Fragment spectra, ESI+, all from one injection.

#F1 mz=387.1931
83.049: 153 <C5H7O+>; 101.060: 69 <C5H9O2+>; 175.015: 680 <C6H8O4P+>; 176.019: 50; 227.047: 45 <C10H12O4P+>; 231.078: 100 <C10H16O4P+>;
275.067: 164 <C11H16O6P+>; 331.130: 999 <C15H24O6P+ loss of C4H8>; 332.133: 195; 387.193: 141 <C19H32O6P+ (precursor)>
-> Best ion formula, uncertain: C19H32O6P+. Estimated probability 0.66. Retention 5.1 min.
Chance of each structure for C19H31O6P [M+H]+: 18% CC(C)(C)c1ccc(OP2(=O)OCC(CO)(CO)CO2)c(C(C)(C)C)c1 (in silico); 82% not listed

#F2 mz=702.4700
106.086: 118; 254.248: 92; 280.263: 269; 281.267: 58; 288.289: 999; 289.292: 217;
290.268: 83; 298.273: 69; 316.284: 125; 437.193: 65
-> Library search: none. No confident formula. Fragments with one fitting formula: 106.086 C4H12NO2+. Retention 5.1 min.

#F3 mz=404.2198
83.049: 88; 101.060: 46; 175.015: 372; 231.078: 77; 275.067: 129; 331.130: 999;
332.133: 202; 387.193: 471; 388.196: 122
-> Likely metal adduct ion. Estimated probability 0.57. Retention 5.1 min.

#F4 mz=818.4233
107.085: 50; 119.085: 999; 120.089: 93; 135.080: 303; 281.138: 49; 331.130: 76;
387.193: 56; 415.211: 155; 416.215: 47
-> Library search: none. No confident formula. Fragments with one fitting formula: 119.085 C9H11+, 107.085 C8H11+. Retention 5.2 min.

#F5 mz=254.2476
81.070: 99 <C6H9+>; 83.086: 82 <C6H11+>; 95.086: 110 <C7H11+>; 97.101: 63 <C7H13+>; 107.086: 186 <C8H11+>; 109.101: 56 <C8H13+>;
135.080: 225; 224.237: 145 <C15H30N+ loss of CH2O>; 236.237: 112 <C16H30N+ loss of H2O>; 254.248: 999 <C16H32NO+ (precursor)>
-> The ion is C16H32NO+. Estimated probability 0.98. Retention 5.2 min.

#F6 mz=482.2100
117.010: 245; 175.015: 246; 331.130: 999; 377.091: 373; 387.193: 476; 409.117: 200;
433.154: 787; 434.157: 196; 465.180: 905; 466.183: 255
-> Best ion formula, uncertain: C20H38NO8P2+. Retention 5.3 min.

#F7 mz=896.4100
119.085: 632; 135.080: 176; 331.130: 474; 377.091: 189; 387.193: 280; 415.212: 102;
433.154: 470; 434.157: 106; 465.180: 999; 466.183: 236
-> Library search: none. No confident formula. Fragments with one fitting formula: 119.085 C9H11+. Retention 5.3 min.

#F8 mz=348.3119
81.071: 68; 90.056: 160; 95.086: 73 <C7H11+>; 256.263: 51 <C16H34NO+ loss of C3H8O3>; 264.268: 48 <C18H34N+ loss of CH8O4>; 294.278: 82 <C19H36NO+ loss of 3 H2O>;
312.289: 177 <C19H38NO2+ loss of 2 H2O>; 330.300: 674 <C19H40NO3+ loss of H2O>; 331.303: 175; 348.311: 999 <C19H42NO4+ (precursor)>
-> Likely formula C19H41NO4 ([M+H]+, ion C19H42NO4+). Estimated probability 0.84. Retention 5.4 min.

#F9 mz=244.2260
81.070: 210 <C6H9+>; 83.086: 203 <C6H11+>; 85.101: 323 <C6H13+>; 95.085: 518 <C7H11+>; 109.101: 371 <C8H13+>; 226.217: 269 <C14H28NO+ loss of H2O>;
226.252: 252; 227.201: 922 <C14H27O2+ loss of NH3>; 228.204: 179; 244.227: 999 <C14H30NO2+ (precursor)>
-> [M+H]+ of C14H29NO2; a weak lead is N-lauroylethanolamine, CCCCCCCCCCCC(=O)NCCO or something close to it. Estimated probability 0.51. Retention 5.4 min.
Chance of each structure for C14H29NO2 [M+H]+: 51% N-lauroylethanolamine, CCCCCCCCCCCC(=O)NCCO; 11% N-(3-hydroxypropyl)undecanamide, CCCCCCCCCCC(=O)NCCCO; 5% 2-aminoethyl dodecanoate, CCCCCCCCCCCC(=O)OCCN; 33% not listed

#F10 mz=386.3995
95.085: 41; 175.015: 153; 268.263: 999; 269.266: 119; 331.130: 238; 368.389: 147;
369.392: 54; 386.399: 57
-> Best ion formula, uncertain: C24H52NO2+. Much of the strong signal is not assigned to this ion. Retention 5.4 min.

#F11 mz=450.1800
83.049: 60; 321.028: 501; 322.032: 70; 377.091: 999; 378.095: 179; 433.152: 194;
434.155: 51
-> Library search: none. No confident formula. Neutral losses: NH3 to 433.152. Fragments with one fitting formula: 83.049 C5H7O+. Retention 5.4 min.

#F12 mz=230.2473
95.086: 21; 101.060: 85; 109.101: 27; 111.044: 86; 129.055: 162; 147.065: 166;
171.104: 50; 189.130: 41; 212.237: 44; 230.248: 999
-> The ion is C14H32NO+. Retention 5.4 min.

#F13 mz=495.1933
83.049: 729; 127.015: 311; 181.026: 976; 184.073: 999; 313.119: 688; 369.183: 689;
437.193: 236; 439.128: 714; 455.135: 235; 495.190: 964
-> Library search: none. No confident formula. Fragments with one fitting formula: 83.049 C5H7O+. Retention 5.4 min.

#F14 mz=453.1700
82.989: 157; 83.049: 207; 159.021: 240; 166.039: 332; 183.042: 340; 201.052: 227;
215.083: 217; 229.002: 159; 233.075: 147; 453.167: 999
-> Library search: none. No confident formula. Fragments with one fitting formula: 83.049 C5H7O+. Retention 5.5 min.

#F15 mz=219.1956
83.086: 136 <C6H11+>; 89.060: 999; 90.063: 51; 101.096: 290 <C6H13O+>; 105.033: 58; 107.070: 221 <C4H11O3+>;
145.122: 73 <C8H17O2+ loss of C4H10O>; 163.133: 61 <C8H19O3+ loss of C4H8>
-> [M+H]+ of C12H26O3; best candidate, uncertain: 1-[2-(2-butoxyethoxy)ethoxy]butane, CCCCOCCOCCOCCCC. Likely class: Organooxygen compounds. Estimated probability 0.64. Retention 5.5 min.
Chance of each structure for C12H26O3 [M+H]+: 64% 1-[2-(2-butoxyethoxy)ethoxy]butane, CCCCOCCOCCOCCCC; 36% not listed

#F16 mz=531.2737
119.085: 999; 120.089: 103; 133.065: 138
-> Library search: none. Ranked ion formulas (unconfirmed): C25H43N2O8S+ 0.14. Fragments with one fitting formula: 119.085 C9H11+. Retention 5.5 min.

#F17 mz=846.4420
107.085: 59 <C8H11+>; 119.085: 999 <C9H11+>; 120.089: 90; 135.080: 309 <C9H11O+>; 281.138: 49 <C15H21O5+>; 415.211: 101 <C24H31O6+>
-> Best ion formula, uncertain: C48H64NO12+. This ion alone may not settle the call. Estimated probability 0.69. Retention 5.5 min.

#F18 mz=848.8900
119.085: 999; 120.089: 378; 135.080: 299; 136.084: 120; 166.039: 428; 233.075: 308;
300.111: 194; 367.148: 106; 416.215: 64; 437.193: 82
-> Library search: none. No confident formula. Fragments with one fitting formula: 119.085 C9H11+. Retention 5.5 min.

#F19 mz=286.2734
81.070: 77 <C6H9+>; 83.086: 58 <C6H11+>; 95.086: 98 <C7H11+>; 109.101: 50 <C8H13+>; 238.253: 144 <C16H32N+ loss of CH4O2>; 250.253: 100 <C17H32N+ loss of 2 H2O>;
268.263: 999 <C17H34NO+ loss of H2O>; 269.266: 235; 270.278: 43; 286.273: 61 <C17H36NO2+ (precursor)>
-> Likely formula C17H35NO2 ([M+H]+, ion C17H36NO2+). Estimated probability 0.97. Retention 5.5 min.

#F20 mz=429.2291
105.070: 50 <C8H9+>; 107.085: 75 <C8H11+>; 119.086: 999 <C9H11+>; 120.089: 79; 133.065: 190 <C9H9O+>; 133.101: 655 <C10H13+>;
134.104: 78; 135.080: 178 <C9H11O+>; 149.096: 44 <C10H13O+>; 279.122: 47 <C15H19O5+>
-> Best ion formula, uncertain: C25H33O6+. A better scan would help confirm this. Estimated probability 0.67. Retention 5.5 min.

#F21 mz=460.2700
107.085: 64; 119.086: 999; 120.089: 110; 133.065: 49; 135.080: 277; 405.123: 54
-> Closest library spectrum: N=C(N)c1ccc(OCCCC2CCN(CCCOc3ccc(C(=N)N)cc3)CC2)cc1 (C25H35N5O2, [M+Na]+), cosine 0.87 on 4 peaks; too weak to name it. No confident formula. Fragments with one fitting formula: 119.086 C9H11+, 107.085 C8H11+. Retention 5.6 min.

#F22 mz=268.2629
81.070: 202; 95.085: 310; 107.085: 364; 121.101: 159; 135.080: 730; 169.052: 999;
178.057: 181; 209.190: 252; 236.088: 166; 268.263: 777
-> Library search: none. No confident formula. Neutral losses: C3H9N to 209.190. Fragments with one fitting formula: 95.085 C7H11+, 81.070 C6H9+. Retention 5.6 min.

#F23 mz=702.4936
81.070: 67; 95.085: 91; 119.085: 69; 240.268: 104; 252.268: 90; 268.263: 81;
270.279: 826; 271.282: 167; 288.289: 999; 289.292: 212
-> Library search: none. Ranked ion formulas (unconfirmed): C41H68NO8+ 0.29. Fragments with one fitting formula: 119.085 C9H11+, 95.085 C7H11+, 81.070 C6H9+. Retention 5.6 min.

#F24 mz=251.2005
81.070: 148 <C6H9+>; 95.085: 188 <C7H11+>; 109.101: 143 <C8H13+>; 111.080: 130 <C7H11O+>; 135.117: 161; 147.117: 508 <C11H15+>;
149.023: 999; 177.055: 193; 215.179: 220 <C16H23+ loss of 2 H2O>; 251.200: 209 <C16H27O2+ (precursor)>
-> The ion is C16H27O2+. Estimated probability 1.00. Retention 5.7 min.

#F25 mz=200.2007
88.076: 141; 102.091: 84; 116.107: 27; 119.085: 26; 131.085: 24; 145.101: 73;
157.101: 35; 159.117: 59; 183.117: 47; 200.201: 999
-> The ion is C12H26NO+. A better scan would help confirm this. Retention 5.7 min.

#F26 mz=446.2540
83.049: 45 <C5H7O+>; 107.086: 50 <C8H11+>; 111.044: 85 <C6H7O2+>; 119.085: 999 <C9H11+>; 120.090: 106; 133.065: 52 <C9H9O+>;
135.080: 175 <C9H11O+>; 149.096: 98 <C10H13O+>; 261.112: 50 <C15H17O4+>; 263.128: 42 <C15H19O4+>
-> Likely formula C25H32O6 ([M+NH4]+, ion C25H36NO6+). Estimated probability 0.87. Retention 5.7 min.
Chance of each structure for C25H32O6 [M+NH4]+: 13% Cc1ccc(C2OC(C(O)CO)C3OC(c4ccc(C)c(C)c4)OC(C)C3O2)cc1C; 9% Cc1ccc(C2OC3COC(c4ccc(C(C)C)cc4)OC3C(C(O)CO)O2)cc1C; 5% Cc1ccc(C2OCC3OC(c4ccc(C(C)C)cc4)OC(C(O)CO)C3O2)cc1C; 73% not listed

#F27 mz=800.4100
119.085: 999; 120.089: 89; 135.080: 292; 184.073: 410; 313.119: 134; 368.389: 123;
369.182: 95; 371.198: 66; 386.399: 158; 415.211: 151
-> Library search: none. No confident formula. Fragments with one fitting formula: 119.085 C9H11+. Retention 5.7 min.

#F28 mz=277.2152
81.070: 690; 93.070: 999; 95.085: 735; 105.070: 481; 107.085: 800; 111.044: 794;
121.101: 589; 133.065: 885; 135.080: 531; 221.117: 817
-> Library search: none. No confident formula. Fragments with one fitting formula: 107.085 C8H11+, 105.070 C8H9+, 95.085 C7H11+, 93.070 C7H9+, 81.070 C6H9+. Retention 5.8 min.

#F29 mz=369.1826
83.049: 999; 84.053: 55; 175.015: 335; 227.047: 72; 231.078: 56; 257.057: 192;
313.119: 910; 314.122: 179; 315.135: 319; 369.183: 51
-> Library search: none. Ranked ion formulas (unconfirmed): C19H30O5P+ 0.47. Neutral losses: C4H8 to 313.119. Fragments with one fitting formula: 83.049 C5H7O+. Retention 5.8 min.

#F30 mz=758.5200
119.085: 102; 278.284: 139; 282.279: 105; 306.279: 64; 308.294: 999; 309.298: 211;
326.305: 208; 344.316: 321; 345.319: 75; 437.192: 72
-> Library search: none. No confident formula. Fragments with one fitting formula: 119.085 C9H11+. Retention 5.8 min.

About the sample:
Listed for the study as a whole: Homo sapiens, Propionibacterium acnes
Instrument: Q Exactive
Preparation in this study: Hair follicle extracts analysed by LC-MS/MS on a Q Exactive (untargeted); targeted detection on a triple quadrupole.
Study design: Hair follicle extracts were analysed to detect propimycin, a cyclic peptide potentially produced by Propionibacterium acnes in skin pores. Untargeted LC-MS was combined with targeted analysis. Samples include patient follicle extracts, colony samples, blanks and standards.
Study: hair follicles propimycin detection
Accession: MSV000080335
